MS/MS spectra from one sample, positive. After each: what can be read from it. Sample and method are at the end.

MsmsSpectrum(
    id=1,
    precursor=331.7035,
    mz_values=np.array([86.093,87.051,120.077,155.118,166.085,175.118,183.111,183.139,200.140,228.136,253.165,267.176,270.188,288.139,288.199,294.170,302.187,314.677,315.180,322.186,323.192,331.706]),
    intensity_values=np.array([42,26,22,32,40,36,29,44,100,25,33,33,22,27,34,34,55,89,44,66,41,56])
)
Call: Losses from the precursor: NH3 to 314.677. tR 3.4 min.

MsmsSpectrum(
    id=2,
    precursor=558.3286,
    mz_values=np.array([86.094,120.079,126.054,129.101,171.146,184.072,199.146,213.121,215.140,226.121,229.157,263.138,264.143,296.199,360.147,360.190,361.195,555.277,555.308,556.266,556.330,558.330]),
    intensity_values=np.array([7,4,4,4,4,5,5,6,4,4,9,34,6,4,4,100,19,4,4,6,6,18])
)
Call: Best ion formula, uncertain: C29H44N5O6+. tR 3.3 min.
Peak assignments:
- 558.330: C29H44N5O6+ precursor
- 360.190: C19H26N3O4+
- 296.199: C20H26NO+
- 263.138: C14H19N2O3+
- 129.101: C6H13N2O+
- 120.079: C8H10N+
Possible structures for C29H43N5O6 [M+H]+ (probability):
- CC(C)C(N)C(=O)NC(C(=O)N1CCCC1C(=O)N1CCCC1C(=O)NC(Cc1ccccc1)C(=O)O)C(C)C (0.10)
- not listed (0.90)

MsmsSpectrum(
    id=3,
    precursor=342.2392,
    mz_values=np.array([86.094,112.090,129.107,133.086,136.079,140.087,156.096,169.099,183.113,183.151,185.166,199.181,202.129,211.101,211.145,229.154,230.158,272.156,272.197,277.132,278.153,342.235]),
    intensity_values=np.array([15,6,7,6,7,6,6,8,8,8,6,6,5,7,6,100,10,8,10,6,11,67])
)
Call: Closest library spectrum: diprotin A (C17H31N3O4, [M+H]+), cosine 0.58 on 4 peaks; too weak to name it. Low-mass fragments fit 133.086 C6H13O3+. tR 3.3 min.

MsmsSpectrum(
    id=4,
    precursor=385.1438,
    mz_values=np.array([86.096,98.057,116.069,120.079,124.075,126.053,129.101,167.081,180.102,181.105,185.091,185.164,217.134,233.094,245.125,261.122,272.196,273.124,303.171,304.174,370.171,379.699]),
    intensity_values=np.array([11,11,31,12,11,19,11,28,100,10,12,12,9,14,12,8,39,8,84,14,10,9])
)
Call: Best ion formula, uncertain: C17H25N2O6S+. This scan alone may not settle the call. tR 3.3 min.
Peak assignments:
- 303.171: C17H23N2O3+
- 261.122: C14H17N2O3+
- 233.094: C9H17N2O3S+
- 185.164: C10H21N2O+
- 185.091: C8H13N2O3+
- 180.102: C10H14NO2+
- 167.081: C8H11N2O2+
- 124.075: C7H10NO+
- 116.069: C5H10NO2+
- 86.096: C5H12N+

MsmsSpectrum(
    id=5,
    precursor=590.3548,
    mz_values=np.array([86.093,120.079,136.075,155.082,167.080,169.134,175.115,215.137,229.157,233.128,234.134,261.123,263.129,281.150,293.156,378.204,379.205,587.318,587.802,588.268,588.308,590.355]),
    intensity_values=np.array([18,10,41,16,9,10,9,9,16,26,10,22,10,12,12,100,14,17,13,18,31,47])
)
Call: Best ion formula, uncertain: C30H48N5O7+. tR 3.3 min.
Peak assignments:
- 590.355: C30H48N5O7+ precursor
- 378.204: C21H30O6+•
- 281.150: C17H19N3O+•
- 261.123: C14H17N2O3+
- 233.128: C13H17N2O2+
- 229.157: C16H21O+
- 167.080: C8H11N2O2+
- 136.075: C8H10NO+
Possible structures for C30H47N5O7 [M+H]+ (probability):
- CC(C)CC(N)C(=O)NC(C(=O)N1CCCC1C(=O)NC(Cc1ccc(O)cc1)C(=O)NC(C(=O)O)C(C)C)C(C)C (in silico) (0.09)
- CC(C)CC(N)C(=O)NC(C(=O)NC(C(=O)NC(Cc1ccc(O)cc1)C(=O)N1CCCC1C(=O)O)C(C)C)C(C)C (0.04)
- not listed (0.87)

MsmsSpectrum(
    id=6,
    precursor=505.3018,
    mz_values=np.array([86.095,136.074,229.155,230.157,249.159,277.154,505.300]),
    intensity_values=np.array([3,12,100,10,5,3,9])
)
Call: [M+H]+ of C26H40N4O6; a weak lead is CCC(C)C(NC(=O)C1CCCN1C(=O)C(NC(=O)C(N)Cc1ccc(O)cc1)C(C)CC)C(=O)O or something close to it. tR 3.2 min.
Peak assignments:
- 505.300: C26H41N4O6+ precursor
- 249.159: C14H21N2O2+
- 229.155: C11H21N2O3+
- 136.074: C6H8N4+•
Possible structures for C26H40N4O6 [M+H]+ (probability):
- CCC(C)C(NC(=O)C1CCCN1C(=O)C(NC(=O)C(N)Cc1ccc(O)cc1)C(C)CC)C(=O)O (0.38)
- CCC(C)C(NC(=O)C1CCCN1C(=O)C(CC(C)C)NC(=O)C(N)Cc1ccc(O)cc1)C(=O)O (in silico) (0.03)
- CCC(C)C(NC(=O)C(N)Cc1ccc(O)cc1)C(=O)N1CCCC1C(=O)NC(CC(C)C)C(=O)O (in silico) (0.03)
- not listed (0.56)

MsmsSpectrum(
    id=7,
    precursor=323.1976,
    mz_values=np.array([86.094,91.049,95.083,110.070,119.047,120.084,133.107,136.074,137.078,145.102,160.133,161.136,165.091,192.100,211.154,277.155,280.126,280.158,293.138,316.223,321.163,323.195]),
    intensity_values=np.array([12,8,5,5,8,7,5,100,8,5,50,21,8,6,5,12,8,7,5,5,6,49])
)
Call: Losses from the precursor: C2H6O to 277.155. Low-mass fragments fit 165.091 C10H13O2+, 160.133 C8H18NO2+, 110.070 C5H8N3+. tR 3.4 min.

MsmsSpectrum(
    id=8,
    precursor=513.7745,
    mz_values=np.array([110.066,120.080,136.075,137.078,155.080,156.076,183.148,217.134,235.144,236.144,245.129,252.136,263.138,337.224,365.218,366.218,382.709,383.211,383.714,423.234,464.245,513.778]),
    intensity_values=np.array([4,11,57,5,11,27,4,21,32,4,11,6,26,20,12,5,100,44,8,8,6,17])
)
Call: Low-mass fragments fit 156.076 C6H10N3O2+, 120.080 C8H10N+. tR 3.4 min.

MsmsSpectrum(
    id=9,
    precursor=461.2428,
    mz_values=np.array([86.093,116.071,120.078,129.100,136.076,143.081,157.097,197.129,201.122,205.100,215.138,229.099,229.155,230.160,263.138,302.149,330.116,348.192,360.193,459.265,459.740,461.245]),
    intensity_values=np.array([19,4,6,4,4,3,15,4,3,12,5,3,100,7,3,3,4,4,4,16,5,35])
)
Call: C20H37N4O6S+; most likely C20H36N4O6S as [M+H]+. No structure assigned. tR 3.1 min.
Peak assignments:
- 461.245: C20H37N4O6S+ precursor
- 229.155: C11H21N2O3+
- 215.138: C10H19N2O3+
- 157.097: C7H13N2O2+
- 136.076: C8H10NO+
- 116.071: C5H10NO2+
Possible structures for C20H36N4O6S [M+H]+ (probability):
- CCC(C)C(NC(=O)C1CCCN1C(=O)C(CCSC)NC(=O)C(N)C(C)O)C(=O)O (in silico) (0.08)
- CSCCC(NC(=O)C(N)C(C)O)C(=O)N1CCCC1C(=O)NC(CC(C)C)C(=O)O (in silico) (0.03)
- not listed (0.89)

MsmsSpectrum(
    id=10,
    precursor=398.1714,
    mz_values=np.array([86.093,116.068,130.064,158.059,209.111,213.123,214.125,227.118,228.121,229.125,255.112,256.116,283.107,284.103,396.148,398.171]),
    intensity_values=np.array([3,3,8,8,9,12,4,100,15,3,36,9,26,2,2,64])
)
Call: C21H24N3O5+; most likely C21H23N3O5 as [M+H]+. No structure assigned. tR 3.6 min.
Peak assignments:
- 398.171: C21H24N3O5+ precursor
- 283.107: C16H15N2O3+
- 255.112: C15H15N2O2+
- 227.118: C14H15N2O+
- 213.123: C10H17N2O3+
- 158.059: C10H8NO+
- 130.064: C9H8N+
Possible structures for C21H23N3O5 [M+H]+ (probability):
- O=C(Cc1c[nH]c2ccccc12)C(=O)N1CCCC1C(=O)N1CCCC1C(=O)O (in silico) (0.21)
- not listed (0.79)

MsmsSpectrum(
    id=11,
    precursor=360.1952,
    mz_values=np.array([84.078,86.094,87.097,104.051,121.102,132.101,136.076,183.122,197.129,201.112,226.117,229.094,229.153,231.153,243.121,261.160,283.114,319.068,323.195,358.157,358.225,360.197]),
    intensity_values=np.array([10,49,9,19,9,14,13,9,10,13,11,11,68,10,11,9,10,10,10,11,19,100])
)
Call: Losses from the precursor: C5H7NO3 to 231.153. tR 3.2 min.

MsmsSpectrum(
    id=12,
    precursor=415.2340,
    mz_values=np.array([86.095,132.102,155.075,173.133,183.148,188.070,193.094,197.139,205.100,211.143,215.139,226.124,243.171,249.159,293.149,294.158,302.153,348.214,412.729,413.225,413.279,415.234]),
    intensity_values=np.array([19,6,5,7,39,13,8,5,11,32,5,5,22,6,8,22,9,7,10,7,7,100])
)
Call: Best ion formula, uncertain: C22H31N4O4+. tR 3.3 min.
Peak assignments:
- 415.234: C22H31N4O4+ precursor
- 348.214: C18H28N4O3+•
- 302.153: C21H20NO+
- 294.158: C18H20N3O+
- 293.149: C15H21N2O4+
- 249.159: C14H21N2O2+
- 215.139: C10H19N2O3+
- 211.143: C11H19N2O2+
- 205.100: C16H13+
- 197.139: C9H17N4O+
- 188.070: C11H10NO2+
- 183.148: C10H19N2O+
- 132.102: C6H14NO2+
Possible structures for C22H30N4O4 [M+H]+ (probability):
- CCC(C)C(NC(=O)C1CCCN1)C(=O)NC(Cc1c[nH]c2ccccc12)C(=O)O (0.16)
- CC(C)CC(NC(=O)C1CCCN1)C(=O)NC(Cc1c[nH]c2ccccc12)C(=O)O (0.13)
- not listed (0.71)

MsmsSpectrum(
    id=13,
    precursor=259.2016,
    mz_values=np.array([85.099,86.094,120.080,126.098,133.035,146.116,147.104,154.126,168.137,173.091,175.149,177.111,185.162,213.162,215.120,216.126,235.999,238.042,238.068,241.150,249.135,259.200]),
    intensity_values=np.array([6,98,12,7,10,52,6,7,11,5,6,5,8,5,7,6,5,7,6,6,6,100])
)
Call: Best ion formula, uncertain: C13H27N2O3+. This scan alone may not settle the call. tR 3.1 min.

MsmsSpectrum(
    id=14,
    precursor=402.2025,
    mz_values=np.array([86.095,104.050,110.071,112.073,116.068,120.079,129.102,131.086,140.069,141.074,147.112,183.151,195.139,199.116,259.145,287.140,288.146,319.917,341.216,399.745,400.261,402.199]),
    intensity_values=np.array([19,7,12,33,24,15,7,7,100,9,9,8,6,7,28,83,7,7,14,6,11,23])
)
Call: C21H28N3O5+; most likely C21H27N3O5 as [M+H]+. No structure assigned. This scan alone may not settle the call. tR 3.4 min.
Peak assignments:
- 402.199: C21H28N3O5+ precursor
- 287.140: C19H17N3+•
- 147.112: C6H15N2O2+
- 140.069: C7H10NO2+
- 129.102: C6H13N2O+
- 110.071: C5H8N3+
- 104.050: C7H6N+

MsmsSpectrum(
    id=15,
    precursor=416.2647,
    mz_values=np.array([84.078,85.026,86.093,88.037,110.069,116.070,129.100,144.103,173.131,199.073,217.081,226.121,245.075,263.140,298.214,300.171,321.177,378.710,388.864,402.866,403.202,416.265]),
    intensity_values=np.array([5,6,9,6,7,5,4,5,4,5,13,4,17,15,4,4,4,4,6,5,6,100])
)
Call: Low-mass fragments fit 173.131 C13H17+, 116.070 C5H10NO2+. tR 3.2 min.

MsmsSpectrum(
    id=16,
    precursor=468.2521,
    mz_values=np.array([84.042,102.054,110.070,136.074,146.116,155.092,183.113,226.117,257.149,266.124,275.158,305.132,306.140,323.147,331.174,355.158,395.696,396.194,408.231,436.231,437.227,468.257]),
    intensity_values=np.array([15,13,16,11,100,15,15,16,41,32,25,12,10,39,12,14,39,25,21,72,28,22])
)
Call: Low-mass fragments fit 155.092 C6H11N4O+, 110.070 C5H8N3+. Often a marker: 110.070 (histidine immonium); isomers are possible. tR 3.2 min.

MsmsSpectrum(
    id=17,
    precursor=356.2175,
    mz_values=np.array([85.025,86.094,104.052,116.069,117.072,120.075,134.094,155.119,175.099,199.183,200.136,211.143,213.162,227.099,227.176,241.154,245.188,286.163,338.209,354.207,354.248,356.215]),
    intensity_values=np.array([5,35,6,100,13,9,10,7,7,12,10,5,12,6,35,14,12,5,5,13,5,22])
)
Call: Best ion formula, uncertain: C17H30N3O5+. This scan alone may not settle the call. tR 3.3 min.

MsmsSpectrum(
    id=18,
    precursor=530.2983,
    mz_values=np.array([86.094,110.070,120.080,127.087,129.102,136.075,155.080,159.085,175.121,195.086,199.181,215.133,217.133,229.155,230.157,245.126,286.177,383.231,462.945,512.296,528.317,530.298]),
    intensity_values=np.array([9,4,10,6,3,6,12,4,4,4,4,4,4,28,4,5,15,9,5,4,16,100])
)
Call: The ion is C27H40N5O6+. This scan alone may not settle the call. tR 3.2 min.

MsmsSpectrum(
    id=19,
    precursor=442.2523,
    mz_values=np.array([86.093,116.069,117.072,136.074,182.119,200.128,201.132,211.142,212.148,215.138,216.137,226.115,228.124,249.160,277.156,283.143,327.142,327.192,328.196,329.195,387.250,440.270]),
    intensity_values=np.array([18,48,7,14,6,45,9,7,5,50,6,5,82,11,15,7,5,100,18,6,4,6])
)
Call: [M+H]+ of C21H35N3O7; a weak lead is COC(=O)CCC(=O)NC(CC(C)C)C(=O)NC(C(=O)N1CCCC1C(=O)O)C(C)C or something close to it. tR 3.4 min.
Peak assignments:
- 327.192: C16H27N2O5+
- 277.156: C18H19N3+•
- 249.160: C14H21N2O2+
- 228.124: C14H16N2O+•
- 216.137: C14H18NO+
- 215.138: C10H19N2O3+
- 200.128: C10H18NO3+
Possible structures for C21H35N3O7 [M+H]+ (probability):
- COC(=O)CCC(=O)NC(CC(C)C)C(=O)NC(C(=O)N1CCCC1C(=O)O)C(C)C (0.11)
- CC(C)CC(NC(=O)CCCC(=O)O)C(=O)NC(C(=O)N1CCCC1C(=O)O)C(C)C (in silico) (0.03)
- not listed (0.86)

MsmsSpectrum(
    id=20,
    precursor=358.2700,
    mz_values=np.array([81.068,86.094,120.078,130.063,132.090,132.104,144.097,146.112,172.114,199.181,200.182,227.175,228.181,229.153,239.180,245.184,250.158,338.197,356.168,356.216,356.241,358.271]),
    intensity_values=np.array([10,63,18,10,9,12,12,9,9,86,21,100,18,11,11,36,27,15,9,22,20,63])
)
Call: The ion is C18H36N3O4+. This scan alone may not settle the call. tR 3.4 min.

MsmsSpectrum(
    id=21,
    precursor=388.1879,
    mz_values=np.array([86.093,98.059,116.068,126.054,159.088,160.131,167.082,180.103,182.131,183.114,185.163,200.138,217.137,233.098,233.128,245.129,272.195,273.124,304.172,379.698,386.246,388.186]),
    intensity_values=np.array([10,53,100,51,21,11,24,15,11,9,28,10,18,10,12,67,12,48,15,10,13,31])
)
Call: Best ion formula, uncertain: C20H26N3O5+. This scan alone may not settle the call. tR 3.3 min.

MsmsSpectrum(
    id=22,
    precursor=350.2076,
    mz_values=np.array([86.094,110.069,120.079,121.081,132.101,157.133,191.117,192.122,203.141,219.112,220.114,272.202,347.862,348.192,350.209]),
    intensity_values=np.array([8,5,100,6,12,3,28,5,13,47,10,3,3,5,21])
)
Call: The ion is C18H28N3O4+. This scan alone may not settle the call. tR 3.1 min.

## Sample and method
Organism: Mus musculus
Acquired on: maXis
Preparation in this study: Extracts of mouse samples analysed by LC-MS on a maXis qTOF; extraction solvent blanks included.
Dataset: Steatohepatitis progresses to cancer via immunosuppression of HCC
Tags: HCC, NAFLD, NASH
Repository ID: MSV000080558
